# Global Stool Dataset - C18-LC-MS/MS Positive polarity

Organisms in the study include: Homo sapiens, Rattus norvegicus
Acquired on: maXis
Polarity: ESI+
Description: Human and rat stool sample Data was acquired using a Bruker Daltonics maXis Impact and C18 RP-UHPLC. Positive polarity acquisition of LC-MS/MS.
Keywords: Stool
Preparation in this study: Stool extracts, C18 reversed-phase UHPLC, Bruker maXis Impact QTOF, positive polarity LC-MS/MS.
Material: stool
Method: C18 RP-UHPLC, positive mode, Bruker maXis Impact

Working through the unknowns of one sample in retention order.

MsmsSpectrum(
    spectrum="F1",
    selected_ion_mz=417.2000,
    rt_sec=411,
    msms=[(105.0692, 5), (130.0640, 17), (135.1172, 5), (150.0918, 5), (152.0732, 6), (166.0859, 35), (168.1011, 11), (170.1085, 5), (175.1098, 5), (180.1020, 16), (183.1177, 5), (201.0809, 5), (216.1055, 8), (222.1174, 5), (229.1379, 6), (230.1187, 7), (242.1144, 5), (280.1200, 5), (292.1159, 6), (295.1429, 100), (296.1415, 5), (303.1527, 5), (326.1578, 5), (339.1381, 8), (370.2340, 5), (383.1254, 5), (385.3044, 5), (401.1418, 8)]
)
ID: Small ions: 166.0859 C9H12NO2+, 105.0692 C8H9+. No confident formula. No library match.

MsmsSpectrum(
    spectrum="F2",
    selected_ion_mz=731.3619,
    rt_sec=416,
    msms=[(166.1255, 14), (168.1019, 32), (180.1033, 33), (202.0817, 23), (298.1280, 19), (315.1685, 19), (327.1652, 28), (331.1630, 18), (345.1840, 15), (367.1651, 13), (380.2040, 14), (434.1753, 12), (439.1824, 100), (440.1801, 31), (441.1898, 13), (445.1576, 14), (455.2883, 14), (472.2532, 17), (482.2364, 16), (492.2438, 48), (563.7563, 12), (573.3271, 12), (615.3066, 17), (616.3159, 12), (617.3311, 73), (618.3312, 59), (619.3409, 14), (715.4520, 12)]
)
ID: Small ions: 168.1019 C9H14NO2+. No confident formula. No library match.

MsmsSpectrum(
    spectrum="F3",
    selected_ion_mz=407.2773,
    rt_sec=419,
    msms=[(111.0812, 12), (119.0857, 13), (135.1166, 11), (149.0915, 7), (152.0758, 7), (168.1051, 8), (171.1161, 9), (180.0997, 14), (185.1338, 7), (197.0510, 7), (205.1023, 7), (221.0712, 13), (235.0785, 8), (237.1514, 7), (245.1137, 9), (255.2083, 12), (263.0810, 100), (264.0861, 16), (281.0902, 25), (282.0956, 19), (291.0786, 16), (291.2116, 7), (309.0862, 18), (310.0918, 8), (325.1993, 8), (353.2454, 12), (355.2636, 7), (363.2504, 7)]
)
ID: Ion formula probably C24H39O5+. This scan alone may not settle the call. Much of the strong signal is not assigned to this ion.
